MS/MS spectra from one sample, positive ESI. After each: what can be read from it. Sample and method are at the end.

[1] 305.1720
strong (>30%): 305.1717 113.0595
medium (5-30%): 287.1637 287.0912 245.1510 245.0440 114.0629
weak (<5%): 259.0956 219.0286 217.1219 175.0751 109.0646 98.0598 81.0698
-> Fragments: 245.1510 C14H22NaO2+, 217.1219 C14H17O2+, 113.0595 C6H9O2+, 109.0646 C7H9O+, 81.0698 C6H9+. Ion formula probably C16H26NaO4+. Elutes at 357 s.

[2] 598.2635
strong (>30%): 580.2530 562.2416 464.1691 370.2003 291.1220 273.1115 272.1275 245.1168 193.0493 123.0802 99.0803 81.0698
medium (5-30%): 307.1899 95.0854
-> Ion formula probably C32H40NO10+. Elutes at 275 s.

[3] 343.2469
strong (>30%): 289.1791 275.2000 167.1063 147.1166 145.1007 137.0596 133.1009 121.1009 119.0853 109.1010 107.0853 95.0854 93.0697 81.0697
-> Fragments: 275.2000 C18H27O2+, 133.1009 C10H13+, 109.1010 C8H13+, 95.0854 C7H11+, 93.0697 C7H9+, 81.0697 C6H9+. Ion formula probably C19H35O5+. Elutes at 288 s.

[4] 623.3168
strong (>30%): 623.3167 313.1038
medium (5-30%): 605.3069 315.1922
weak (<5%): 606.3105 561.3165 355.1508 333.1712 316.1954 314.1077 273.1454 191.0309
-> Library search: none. Formula: undetermined. Neutral losses: H2O to 605.3069. Elutes at 326 s.

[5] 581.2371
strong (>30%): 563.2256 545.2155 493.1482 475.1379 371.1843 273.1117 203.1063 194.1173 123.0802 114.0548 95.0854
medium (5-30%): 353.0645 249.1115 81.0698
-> Ion formula probably C32H37O10+. This scan alone may not settle the call. Elutes at 345 s.

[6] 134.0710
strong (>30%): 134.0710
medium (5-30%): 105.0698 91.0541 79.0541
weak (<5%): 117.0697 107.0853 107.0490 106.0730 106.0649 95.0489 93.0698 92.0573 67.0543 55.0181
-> Peaks explained: 79.0541 C6H7+, 67.0543 C5H7+. Ion C7H8N3+, likely [M+H]+ of C7H7N3; structure open. Elutes at 303 s.

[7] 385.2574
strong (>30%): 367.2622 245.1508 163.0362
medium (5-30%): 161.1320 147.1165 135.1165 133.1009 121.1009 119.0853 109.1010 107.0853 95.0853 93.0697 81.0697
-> Ion formula probably C21H37O6+. This ion alone may not settle the call. Elutes at 324 s.

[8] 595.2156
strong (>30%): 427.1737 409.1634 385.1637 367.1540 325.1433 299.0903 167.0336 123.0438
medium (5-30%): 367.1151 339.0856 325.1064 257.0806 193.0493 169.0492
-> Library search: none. Candidate ion formulas, none certain: C32H35O11+ (93% of fragment height). If right, neutral C32H34O11, [M+H]+. By mass alone: 169.0492 C8H9O4+, 123.0438 C7H7O2+. Elutes at 374 s.

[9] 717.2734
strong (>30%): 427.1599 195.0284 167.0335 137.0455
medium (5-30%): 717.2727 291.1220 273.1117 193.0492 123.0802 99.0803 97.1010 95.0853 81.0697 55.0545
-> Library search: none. Formula: undetermined. By mass alone: 137.0455 C5H5N4O+, 123.0802 C8H11O+, 81.0697 C6H9+. Elutes at 291 s.

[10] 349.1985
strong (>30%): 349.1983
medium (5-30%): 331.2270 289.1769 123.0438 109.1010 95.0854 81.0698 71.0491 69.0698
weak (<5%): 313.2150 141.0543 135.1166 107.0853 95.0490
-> Ion formula probably C18H30NaO5+. This ion alone may not settle the call. Elutes at 363 s.

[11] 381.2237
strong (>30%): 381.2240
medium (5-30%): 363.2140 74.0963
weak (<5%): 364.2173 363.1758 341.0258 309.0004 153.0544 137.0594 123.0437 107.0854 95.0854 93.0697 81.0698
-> Ion formula probably C19H34NaO6+. This ion alone may not settle the call. Elutes at 280 s.

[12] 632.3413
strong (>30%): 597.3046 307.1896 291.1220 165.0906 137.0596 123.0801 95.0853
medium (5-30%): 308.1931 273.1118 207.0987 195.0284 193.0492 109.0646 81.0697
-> Main product ions: 597.3046 C34H45O9+, 307.1896 C18H27O4+, 291.1220 C16H19O5+. Ion formula probably C34H50NO10+. Elutes at 272 s.

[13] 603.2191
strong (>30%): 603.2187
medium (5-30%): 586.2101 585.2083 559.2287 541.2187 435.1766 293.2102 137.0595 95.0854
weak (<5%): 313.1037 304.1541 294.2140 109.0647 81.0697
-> Assigned ions: 585.2083 C32H34NaO9+, 559.2287 C31H36NaO8+, 435.1766 C24H28NaO6+. Ion formula probably C32H36NaO10+. Elutes at 341 s.

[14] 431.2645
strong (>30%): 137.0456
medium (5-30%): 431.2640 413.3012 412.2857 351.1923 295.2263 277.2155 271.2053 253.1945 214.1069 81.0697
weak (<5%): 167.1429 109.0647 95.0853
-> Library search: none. Candidate ion formulas, none certain: C23H35N4O4+ (78% of fragment height). By mass alone: 137.0456 C5H5N4O+, 81.0697 C6H9+. Elutes at 315 s.

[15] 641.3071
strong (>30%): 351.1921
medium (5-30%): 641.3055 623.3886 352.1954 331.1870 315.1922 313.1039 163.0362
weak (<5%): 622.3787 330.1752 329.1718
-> Ion C37H46NaO8+, likely [M+Na]+ of C37H46O8; structure open. This scan alone may not settle the call. Elutes at 373 s.

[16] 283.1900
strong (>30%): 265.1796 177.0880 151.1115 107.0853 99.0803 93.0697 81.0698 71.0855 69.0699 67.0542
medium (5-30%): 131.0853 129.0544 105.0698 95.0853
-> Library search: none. Formula: undetermined. Neutral losses: H2O to 265.1796. By mass alone: 99.0803 C6H11O+, 81.0698 C6H9+, 71.0855 C5H11+. Elutes at 330 s.

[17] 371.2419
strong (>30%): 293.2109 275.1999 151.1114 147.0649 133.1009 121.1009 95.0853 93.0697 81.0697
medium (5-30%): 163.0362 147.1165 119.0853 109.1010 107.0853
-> Peaks explained: 293.2109 C18H29O3+, 275.1999 C18H27O2+, 151.1114 C10H15O+, 95.0853 C7H11+, 93.0697 C7H9+, 81.0697 C6H9+. Ion formula probably C20H35O6+. Elutes at 286 s.

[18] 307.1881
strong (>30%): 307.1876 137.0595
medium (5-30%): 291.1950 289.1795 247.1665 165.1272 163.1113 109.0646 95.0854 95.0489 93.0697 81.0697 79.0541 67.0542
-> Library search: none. Formula: undetermined. Neutral losses: C2H4O2 to 247.1665. By mass alone: 165.1272 C11H17O+, 109.0646 C7H9O+, 81.0697 C6H9+. Elutes at 379 s.

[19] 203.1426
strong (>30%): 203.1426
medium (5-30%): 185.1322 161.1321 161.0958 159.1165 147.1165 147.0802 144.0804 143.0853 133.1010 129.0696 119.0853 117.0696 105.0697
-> Fragments: 185.1322 C14H17+, 159.1165 C12H15+, 133.1010 C10H13+. Ion formula C14H19O+; adduct and structure open. Elutes at 290 s.

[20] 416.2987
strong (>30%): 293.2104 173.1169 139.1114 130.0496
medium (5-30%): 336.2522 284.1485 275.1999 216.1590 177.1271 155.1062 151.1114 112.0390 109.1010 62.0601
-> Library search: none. Formula: undetermined. By mass alone: 173.1169 C9H17O3+, 139.1114 C9H15O+, 130.0496 C5H8NO3+. Elutes at 291 s.

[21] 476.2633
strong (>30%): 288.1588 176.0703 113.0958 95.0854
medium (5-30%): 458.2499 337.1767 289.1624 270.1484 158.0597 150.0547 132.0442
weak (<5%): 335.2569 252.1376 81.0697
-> Main product ions: 288.1588 C17H22NO3+, 176.0703 C10H10NO2+, 95.0854 C7H11+. Ion C26H38NO7+, likely [M+H]+ of C26H37NO7; structure open. Elutes at 309 s.

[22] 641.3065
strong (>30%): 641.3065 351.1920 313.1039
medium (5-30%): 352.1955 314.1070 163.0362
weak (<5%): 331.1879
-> Ion C37H46NaO8+, likely [M+Na]+ of C37H46O8; structure open. This scan alone may not settle the call. Elutes at 329 s.

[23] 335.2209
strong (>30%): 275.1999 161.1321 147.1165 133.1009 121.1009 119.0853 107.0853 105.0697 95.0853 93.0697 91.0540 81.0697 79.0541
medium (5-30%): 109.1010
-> Ion formula C20H31O4+; adduct and structure open. This scan alone may not settle the call. Elutes at 323 s.

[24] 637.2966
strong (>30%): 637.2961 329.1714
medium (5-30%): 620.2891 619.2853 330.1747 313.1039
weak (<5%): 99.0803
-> Fragment formulas: 619.2853 C34H44NaO9+, 329.1714 C18H26NaO4+, 313.1039 C16H18NaO5+. Ion formula probably C34H46NaO10+. Elutes at 271 s.

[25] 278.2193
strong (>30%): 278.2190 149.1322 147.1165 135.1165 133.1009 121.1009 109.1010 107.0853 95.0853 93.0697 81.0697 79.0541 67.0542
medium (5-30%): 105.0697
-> Ion formula C18H29O2+; adduct and structure open. The selected precursor is its M+1 isotope peak. Elutes at 305 s.

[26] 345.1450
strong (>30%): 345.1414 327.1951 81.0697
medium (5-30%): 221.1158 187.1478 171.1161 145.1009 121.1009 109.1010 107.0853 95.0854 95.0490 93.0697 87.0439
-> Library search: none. Formula: undetermined. By mass alone: 95.0854 C7H11+, 87.0439 C4H7O2+, 81.0697 C6H9+. Elutes at 289 s.

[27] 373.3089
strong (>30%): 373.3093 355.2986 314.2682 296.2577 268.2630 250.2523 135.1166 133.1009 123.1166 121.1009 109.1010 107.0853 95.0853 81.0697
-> Peaks explained: 355.2986 C25H39O+, 109.1010 C8H13+. Ion formula C25H41O2+; adduct and structure open. Elutes at 331 s.

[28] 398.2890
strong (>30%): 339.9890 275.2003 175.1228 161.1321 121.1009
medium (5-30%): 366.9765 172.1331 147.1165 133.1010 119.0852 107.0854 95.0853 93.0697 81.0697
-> Assigned ions: 161.1321 C12H17+, 107.0854 C8H11+, 95.0853 C7H11+, 93.0697 C7H9+. Ion formula C22H40NO5+; adduct and structure open. Elutes at 328 s.

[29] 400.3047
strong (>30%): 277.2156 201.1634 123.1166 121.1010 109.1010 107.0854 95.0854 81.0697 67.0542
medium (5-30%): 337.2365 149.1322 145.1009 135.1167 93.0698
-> Peaks explained: 123.1166 C9H15+, 109.1010 C8H13+, 81.0697 C6H9+. Ion formula probably C22H42NO5+. Elutes at 338 s.

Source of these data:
Source: Alternaria
Acquired on: Q Exactive
Extract: ethyl acetate
Material: fungal culture extract
Time: 3 weeks
Method: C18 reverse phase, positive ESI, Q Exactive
Data set: Chemical and Genetic Fungal Diversity
Keywords: LCMS, ALTERNARIA
MassIVE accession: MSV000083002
